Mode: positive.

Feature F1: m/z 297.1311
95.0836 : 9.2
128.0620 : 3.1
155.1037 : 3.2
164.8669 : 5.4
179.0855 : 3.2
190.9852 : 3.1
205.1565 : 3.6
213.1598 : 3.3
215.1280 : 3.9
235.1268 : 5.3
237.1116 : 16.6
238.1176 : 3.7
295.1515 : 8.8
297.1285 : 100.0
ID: C13H22NaO6+; most likely C13H22O6 as [M+Na]+. No structure assigned. Eluted at 255 s.

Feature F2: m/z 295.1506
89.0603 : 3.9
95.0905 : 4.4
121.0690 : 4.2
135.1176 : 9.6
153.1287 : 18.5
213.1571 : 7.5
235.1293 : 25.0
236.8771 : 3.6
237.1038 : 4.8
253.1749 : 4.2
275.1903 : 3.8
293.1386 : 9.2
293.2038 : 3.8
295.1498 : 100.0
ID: Tentative composition C14H24NaO5+. A better scan would help confirm this. Eluted at 258 s.

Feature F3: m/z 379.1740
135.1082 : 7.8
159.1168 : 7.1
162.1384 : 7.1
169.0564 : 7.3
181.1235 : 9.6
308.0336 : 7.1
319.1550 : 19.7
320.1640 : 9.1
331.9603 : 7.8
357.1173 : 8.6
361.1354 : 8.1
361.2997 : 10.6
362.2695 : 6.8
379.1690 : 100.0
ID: Tentative composition C18H28NaO7+. A better scan would help confirm this. Eluted at 270 s.

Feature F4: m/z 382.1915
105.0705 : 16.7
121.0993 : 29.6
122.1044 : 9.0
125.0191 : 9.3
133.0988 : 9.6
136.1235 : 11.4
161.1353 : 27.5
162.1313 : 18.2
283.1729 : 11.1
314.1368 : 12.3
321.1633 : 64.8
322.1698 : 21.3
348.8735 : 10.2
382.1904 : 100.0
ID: Tentative composition C18H30NaO7+. The selected precursor is its M+1 isotope peak. Eluted at 278 s.

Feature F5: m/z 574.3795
89.0607 : 13.8
143.1065 : 100.0 = C8H15O2+
144.1078 : 19.3
168.1012 : 9.6 = C9H14NO2+
196.1115 : 12.9 = C14H14N+
270.1554 : 11.3 = C10H24NO7+
357.7377 : 10.0
363.2394 : 13.2
394.9536 : 10.6
550.1671 : 13.2
557.3557 : 46.0
558.3585 : 18.0
572.8038 : 17.7
574.3785 : 83.6 = C26H56NO12+ precursor
ID: Composition C26H56NO12+; not identified further. A better scan would help confirm this. Eluted at 259 s.

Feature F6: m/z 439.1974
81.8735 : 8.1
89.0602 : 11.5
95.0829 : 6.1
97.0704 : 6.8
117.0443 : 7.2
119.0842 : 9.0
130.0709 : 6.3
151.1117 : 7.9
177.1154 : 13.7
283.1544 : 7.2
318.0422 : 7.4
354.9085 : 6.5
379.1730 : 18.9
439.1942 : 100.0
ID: Tentative composition C22H31O9+. A better scan would help confirm this. Eluted at 274 s.

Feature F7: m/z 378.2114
93.0702 : 45.6 = C7H9+
121.1017 : 100.0 = C9H13+
123.1187 : 8.1
205.0630 : 8.8
237.1489 : 14.1 = C14H21O3+
239.1761 : 18.5
241.1389 : 14.4
259.1264 : 10.5
276.7307 : 11.7
299.1904 : 9.0
301.1649 : 47.8 = C15H25O6+ (C2H7NO2 lost)
302.1647 : 10.2
319.1579 : 42.2
339.3562 : 9.8
ID: Tentative composition C17H32NO8+. Eluted at 276 s.

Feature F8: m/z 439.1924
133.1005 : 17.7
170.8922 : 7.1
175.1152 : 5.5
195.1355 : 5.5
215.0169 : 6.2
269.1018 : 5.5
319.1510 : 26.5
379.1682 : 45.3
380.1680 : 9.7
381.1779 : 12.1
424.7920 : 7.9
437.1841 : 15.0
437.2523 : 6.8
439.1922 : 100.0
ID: Tentative composition C20H32NaO9+. A better scan would help confirm this. Eluted at 257 s.

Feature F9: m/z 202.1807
141.9710 : 7.4
156.1702 : 6.2
166.1677 : 7.6
174.1842 : 58.6 = C10H24NO+ (CO lost)
175.1918 : 10.2
202.1797 : 100.0 = C11H24NO2+ precursor
ID: C11H24NO2+; most likely C11H23NO2 as [M+H]+. No structure assigned. Likely class: Carboxylic acids and derivatives. Eluted at 259 s.
Structure candidates for C11H23NO2 [M+H]+, most likely first: 10-aminodecyl formate, NCCCCCCCCCCOC=O 12% | 5-(pentylamino)pentyl formate, CCCCCNCCCCCOC=O 3% | other 85%

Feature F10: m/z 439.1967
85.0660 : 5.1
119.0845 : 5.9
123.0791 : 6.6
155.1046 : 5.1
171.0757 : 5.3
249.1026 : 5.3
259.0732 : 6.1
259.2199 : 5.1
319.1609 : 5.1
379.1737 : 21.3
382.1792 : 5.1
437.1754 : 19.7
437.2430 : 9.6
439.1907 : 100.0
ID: Tentative composition C20H32NaO9+. A better scan would help confirm this. Eluted at 259 s.

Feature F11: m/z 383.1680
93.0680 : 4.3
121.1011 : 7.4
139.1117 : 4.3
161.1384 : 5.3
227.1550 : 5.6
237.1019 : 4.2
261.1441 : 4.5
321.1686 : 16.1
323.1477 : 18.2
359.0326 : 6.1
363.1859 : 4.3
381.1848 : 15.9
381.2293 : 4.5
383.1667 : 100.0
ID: Tentative composition C17H28NaO8+. A better scan would help confirm this. Eluted at 274 s.

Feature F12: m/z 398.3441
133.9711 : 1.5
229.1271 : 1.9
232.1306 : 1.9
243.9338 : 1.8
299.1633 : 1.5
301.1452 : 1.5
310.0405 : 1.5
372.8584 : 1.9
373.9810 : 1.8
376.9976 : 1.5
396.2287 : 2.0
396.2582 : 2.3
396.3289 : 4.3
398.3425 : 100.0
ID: Tentative composition C27H44NO+. A better scan would help confirm this. Eluted at 272 s.

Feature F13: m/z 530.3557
99.0789 : 7.6
102.0672 : 6.6
133.0855 : 10.3 = C6H13O3+
143.1054 : 100.0 = C8H15O2+
143.1398 : 6.6
144.1111 : 8.9
145.9079 : 6.6
205.0111 : 7.4
210.1127 : 9.1 = C11H16NO3+
225.1536 : 6.8
233.1116 : 7.2
279.0140 : 7.0
513.3231 : 33.8 = C24H49O11+ (NH3 lost)
530.3523 : 52.1 = C24H52NO11+ precursor
ID: C24H52NO11+; most likely C24H48O11 as [M+NH4]+. No structure assigned. Likely class: Fatty Acyls. A better scan would help confirm this. Eluted at 256 s.
Structure candidates for C24H48O11 [M+NH4]+, most likely first: CCCCCC(=O)OCCOCCOCCOCCOCCOCCOCCOCCOCCO 35% | CCC(C)CC(=O)OCCOCCOCCOCCOCCOCCOCCOCCOCCO (in silico) 5% | other 60%

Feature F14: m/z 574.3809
89.0596 : 10.7 = C4H9O2+
91.0528 : 6.2
99.9845 : 6.0
133.0840 : 7.3
143.1072 : 100.0 = C8H15O2+
175.0941 : 6.0
309.1854 : 5.6 = C21H25O2+
329.1532 : 5.6
351.1664 : 6.4
461.7621 : 6.4
489.7593 : 6.0
557.3484 : 17.8 = C26H53O12+ (NH3 lost)
571.2389 : 9.7
574.3807 : 35.4 = C26H56NO12+ precursor
ID: Tentative composition C26H56NO12+. Eluted at 259 s.

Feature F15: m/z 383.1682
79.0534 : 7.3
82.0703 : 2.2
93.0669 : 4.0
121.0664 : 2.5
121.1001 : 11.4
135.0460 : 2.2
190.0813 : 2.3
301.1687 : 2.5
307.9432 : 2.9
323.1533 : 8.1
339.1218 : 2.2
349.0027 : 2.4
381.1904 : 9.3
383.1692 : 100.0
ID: Tentative composition C17H28NaO8+. A better scan would help confirm this. Eluted at 275 s.

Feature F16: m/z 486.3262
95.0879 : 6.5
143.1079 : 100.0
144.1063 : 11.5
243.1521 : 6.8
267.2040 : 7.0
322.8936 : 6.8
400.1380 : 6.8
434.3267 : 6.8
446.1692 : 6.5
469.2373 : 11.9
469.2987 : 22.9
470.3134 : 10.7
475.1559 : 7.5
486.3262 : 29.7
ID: Composition C22H48NO10+; not identified further. A better scan would help confirm this. Eluted at 255 s.

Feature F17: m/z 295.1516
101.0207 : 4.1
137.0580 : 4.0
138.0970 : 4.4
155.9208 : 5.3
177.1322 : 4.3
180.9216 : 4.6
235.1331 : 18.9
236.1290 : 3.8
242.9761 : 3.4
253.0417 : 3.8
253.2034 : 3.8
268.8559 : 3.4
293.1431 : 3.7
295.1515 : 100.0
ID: Tentative composition C14H24NaO5+. A better scan would help confirm this. Eluted at 270 s.

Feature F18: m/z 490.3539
145.0683 : 5.2
156.1057 : 5.5
255.2117 : 8.4 = C19H27+
273.2215 : 18.6 = C19H29O+
274.2242 : 7.4
383.2971 : 15.3
394.3280 : 5.2
410.3140 : 5.4
412.3217 : 10.8 = C27H42NO2+ (C2H6O3 lost)
430.3313 : 47.9 = C27H44NO3+ (C2H4O2 lost)
431.3354 : 10.8
487.3280 : 6.6
488.3403 : 7.4
490.3549 : 100.0 = C29H48NO5+ precursor
ID: Tentative composition C29H48NO5+. A better scan would help confirm this. Eluted at 264 s.

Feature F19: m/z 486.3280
77.9126 : 5.3
89.0594 : 8.1 = C4H9O2+
113.9761 : 4.8
133.0893 : 12.1
143.1060 : 100.0 = C8H15O2+
144.1119 : 8.9
223.9237 : 5.4
255.2148 : 5.3
385.2075 : 5.3 = C16H33O10+
430.2939 : 7.0
469.2986 : 39.9 = C22H45O10+ (NH3 lost)
470.2928 : 7.5 = C21H44NO10+ (CH4 lost)
484.2249 : 8.5
486.3270 : 47.0 = C22H48NO10+ precursor
ID: Tentative composition C22H48NO10+. Another ion of the same compound would help confirm this. Eluted at 254 s.

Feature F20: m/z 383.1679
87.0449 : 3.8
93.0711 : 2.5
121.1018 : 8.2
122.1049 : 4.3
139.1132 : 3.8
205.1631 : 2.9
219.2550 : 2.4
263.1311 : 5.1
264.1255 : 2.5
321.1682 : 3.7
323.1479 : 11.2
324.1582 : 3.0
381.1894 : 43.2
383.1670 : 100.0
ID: Tentative composition C17H28NaO8+. Eluted at 276 s.

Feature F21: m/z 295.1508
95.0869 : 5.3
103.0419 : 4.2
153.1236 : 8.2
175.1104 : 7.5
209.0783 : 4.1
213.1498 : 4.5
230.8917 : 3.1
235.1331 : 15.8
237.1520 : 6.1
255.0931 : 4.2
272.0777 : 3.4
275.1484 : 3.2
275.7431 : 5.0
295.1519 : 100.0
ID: Tentative composition C14H24NaO5+. A better scan would help confirm this. Eluted at 259 s.

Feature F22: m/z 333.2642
81.0681 : 7.9
95.0853 : 15.9 = C7H11+
113.0957 : 13.7 = C7H13O+
127.1130 : 9.6
129.0715 : 7.9
137.1340 : 8.8
153.1238 : 10.9
169.1180 : 11.8
181.1215 : 10.7 = C11H17O2+
233.2273 : 9.6 = C17H29+
261.2171 : 9.9
279.2320 : 100.0 = C18H31O2+ (3 H2O lost)
280.2334 : 28.5
297.2444 : 46.5
ID: C18H37O5+; most likely C18H36O5 as [M+H]+. No structure assigned. A better scan would help confirm this. Eluted at 286 s.

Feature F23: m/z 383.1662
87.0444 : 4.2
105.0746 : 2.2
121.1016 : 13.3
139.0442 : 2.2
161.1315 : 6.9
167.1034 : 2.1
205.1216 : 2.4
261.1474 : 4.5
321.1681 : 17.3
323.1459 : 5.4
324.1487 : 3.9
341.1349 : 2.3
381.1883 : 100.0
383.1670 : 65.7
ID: C17H28NaO8+; most likely C17H28O8 as [M+Na]+. No structure assigned. Eluted at 277 s.

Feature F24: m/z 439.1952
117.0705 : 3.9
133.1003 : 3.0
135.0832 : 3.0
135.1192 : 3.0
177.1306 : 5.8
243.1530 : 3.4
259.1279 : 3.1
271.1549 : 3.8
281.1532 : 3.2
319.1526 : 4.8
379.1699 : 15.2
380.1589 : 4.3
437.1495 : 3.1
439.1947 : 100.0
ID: Composition C20H32NaO9+; not identified further. A better scan would help confirm this. Eluted at 273 s.

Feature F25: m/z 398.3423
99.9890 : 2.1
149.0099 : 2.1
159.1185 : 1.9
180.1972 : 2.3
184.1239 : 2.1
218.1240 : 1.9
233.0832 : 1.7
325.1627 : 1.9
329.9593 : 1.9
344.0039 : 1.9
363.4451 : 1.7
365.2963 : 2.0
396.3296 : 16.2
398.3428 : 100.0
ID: Tentative composition C27H44NO+. Eluted at 260 s.

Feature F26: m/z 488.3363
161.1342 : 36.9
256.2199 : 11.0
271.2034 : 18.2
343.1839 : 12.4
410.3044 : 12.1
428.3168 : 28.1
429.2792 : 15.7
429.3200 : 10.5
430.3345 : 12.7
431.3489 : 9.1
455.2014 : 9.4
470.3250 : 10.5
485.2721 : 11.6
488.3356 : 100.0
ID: Tentative composition C29H46NO5+. Eluted at 266 s.

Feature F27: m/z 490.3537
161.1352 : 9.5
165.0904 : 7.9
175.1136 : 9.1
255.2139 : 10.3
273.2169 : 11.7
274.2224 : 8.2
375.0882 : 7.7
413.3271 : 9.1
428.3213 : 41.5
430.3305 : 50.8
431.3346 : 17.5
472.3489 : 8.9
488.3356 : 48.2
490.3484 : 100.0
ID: Tentative composition C29H48NO5+. Eluted at 265 s.

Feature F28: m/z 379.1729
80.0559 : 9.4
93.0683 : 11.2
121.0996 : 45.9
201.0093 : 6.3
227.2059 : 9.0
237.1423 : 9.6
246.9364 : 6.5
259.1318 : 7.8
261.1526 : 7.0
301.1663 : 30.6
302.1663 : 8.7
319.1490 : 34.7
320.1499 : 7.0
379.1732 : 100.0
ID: Tentative composition C18H28NaO7+. Eluted at 275 s.

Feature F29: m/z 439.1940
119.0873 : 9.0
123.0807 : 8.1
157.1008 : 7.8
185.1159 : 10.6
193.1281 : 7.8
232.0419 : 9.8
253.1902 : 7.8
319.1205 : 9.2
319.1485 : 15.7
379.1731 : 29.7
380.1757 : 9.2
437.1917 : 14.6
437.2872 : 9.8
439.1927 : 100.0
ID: Tentative composition C20H32NaO9+. A better scan would help confirm this. Eluted at 258 s.

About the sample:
Organism or sample type: Homo sapiens
Instrument: maXis
Study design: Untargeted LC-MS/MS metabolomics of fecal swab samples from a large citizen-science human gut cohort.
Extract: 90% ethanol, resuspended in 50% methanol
Clinical group: healthy
Material: feces
Study: AmericanGut3K dataset
Repository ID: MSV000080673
